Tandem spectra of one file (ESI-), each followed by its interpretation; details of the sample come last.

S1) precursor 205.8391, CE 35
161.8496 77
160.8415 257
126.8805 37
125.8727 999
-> Reads as inorganic or metal-containing ion. Observed at 13.6 min.

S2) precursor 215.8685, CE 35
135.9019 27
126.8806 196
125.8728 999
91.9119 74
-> Reads as inorganic or metal-containing ion. Observed at 13.6 min.

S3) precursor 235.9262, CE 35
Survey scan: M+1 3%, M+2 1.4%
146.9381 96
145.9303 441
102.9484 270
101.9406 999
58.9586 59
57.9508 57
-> Reads as inorganic or metal-containing ion. Observed at 13.6 min.

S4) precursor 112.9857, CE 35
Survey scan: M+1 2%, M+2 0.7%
112.9851 29 [C2F3O2- precursor]
69.0342 20
68.9954 999 [CF3- (CO2 lost)]
-> Likely Trifluoroacetic acid, O=C(O)C(F)(F)F (C2HF3O2, [M-H]-). Likely class: Carboxylic acids and derivatives. This scan alone may not settle the call. Observed at 13.6 min.
Candidates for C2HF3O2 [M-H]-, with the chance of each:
- Trifluoroacetic acid, O=C(O)C(F)(F)F, p=0.77
- other, p=0.23

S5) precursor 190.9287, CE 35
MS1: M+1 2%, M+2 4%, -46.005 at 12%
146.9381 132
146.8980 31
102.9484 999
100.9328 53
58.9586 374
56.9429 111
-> Reads as inorganic or metal-containing ion. Observed at 13.6 min.

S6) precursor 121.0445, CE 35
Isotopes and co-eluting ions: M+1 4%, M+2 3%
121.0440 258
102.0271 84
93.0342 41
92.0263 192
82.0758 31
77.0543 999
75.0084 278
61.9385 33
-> Neutral losses: CO2 to 77.0543. Formula: undetermined. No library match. Observed at 13.6 min.

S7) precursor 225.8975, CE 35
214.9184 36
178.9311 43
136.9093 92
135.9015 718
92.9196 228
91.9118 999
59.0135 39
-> Reads as inorganic or metal-containing ion. Observed at 13.6 min.

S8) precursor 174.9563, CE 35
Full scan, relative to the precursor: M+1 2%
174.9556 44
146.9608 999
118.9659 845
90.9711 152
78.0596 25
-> Reads as calcium adduct ion (CaC3H3O6-). Observed at 13.6 min.

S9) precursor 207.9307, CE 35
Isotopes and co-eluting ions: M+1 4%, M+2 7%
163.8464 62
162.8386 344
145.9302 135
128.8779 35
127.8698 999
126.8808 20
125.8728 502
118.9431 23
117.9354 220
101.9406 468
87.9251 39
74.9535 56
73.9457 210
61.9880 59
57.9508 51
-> Reads as inorganic or metal-containing ion. Observed at 13.6 min.

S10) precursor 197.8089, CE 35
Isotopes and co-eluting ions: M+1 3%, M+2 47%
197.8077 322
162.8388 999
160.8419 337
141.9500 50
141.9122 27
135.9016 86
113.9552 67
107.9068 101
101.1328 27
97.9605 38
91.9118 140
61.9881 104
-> Reads as inorganic or metal-containing ion. Observed at 13.6 min.

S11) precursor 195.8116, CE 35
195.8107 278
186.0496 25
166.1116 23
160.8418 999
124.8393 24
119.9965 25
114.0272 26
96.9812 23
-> Reads as inorganic or metal-containing ion. Observed at 13.6 min.

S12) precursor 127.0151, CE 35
127.0146 999 [C4H3N2O3- precursor]
84.0089 288 [C3H2NO2- (HNCO lost)]
83.0500 460
69.0096 276 [C2HN2O- (C2H2O2 lost)]
61.9201 294
55.0186 377 [C3H3O- (CN2O2 lost)]
-> Ion C4H3N2O3-, likely [M-H]- of C4H4N2O3; structure open. The spectrum may be mixed. Observed at 13.6 min.
Candidates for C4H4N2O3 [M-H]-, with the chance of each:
- 4-oxo-1,3-oxazole-2-carboxamide, NC(=O)C1=NC(=O)CO1, p=0.14
- piperazine-2,3,5-trione, O=C1CNC(=O)C(=O)N1, p=0.09
- 6-hydroxy-1,6-dihydropyrimidine-2,5-dione, O=C1N=CC(=O)C(O)N1, p=0.03
- other, p=0.74

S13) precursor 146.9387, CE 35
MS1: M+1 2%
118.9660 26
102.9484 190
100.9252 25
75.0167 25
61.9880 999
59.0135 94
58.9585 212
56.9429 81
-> Reads as inorganic or metal-containing ion. This scan alone may not settle the call. Observed at 13.6 min.

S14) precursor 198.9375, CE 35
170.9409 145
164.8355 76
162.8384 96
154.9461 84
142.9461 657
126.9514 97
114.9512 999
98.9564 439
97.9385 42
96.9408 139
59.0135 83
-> Reads as inorganic or metal-containing ion. Observed at 13.6 min.

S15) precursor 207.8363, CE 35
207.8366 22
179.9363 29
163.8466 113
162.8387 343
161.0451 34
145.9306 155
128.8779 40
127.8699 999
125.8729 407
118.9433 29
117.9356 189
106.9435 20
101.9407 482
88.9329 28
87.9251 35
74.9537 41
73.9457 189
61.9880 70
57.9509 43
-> Reads as inorganic or metal-containing ion. The spectrum may be mixed. Observed at 13.6 min.

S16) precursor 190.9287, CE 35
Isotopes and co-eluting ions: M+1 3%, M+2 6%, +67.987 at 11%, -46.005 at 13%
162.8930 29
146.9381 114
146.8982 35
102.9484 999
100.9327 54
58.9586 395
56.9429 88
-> Reads as inorganic or metal-containing ion. Observed at 13.6 min.

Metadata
Organism or sample type: Homo sapiens
Acquired on: Thermo Orbitrap Fusion Lumos Tribrid
Preparation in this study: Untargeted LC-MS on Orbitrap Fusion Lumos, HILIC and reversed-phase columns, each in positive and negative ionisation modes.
Sample: method: reversed-phase negative mode; clinical group: leukemia; material: pre-infusion CD19 CAR-T cells; outcome: Short term responders; sample source: CAR-T cells
Dataset: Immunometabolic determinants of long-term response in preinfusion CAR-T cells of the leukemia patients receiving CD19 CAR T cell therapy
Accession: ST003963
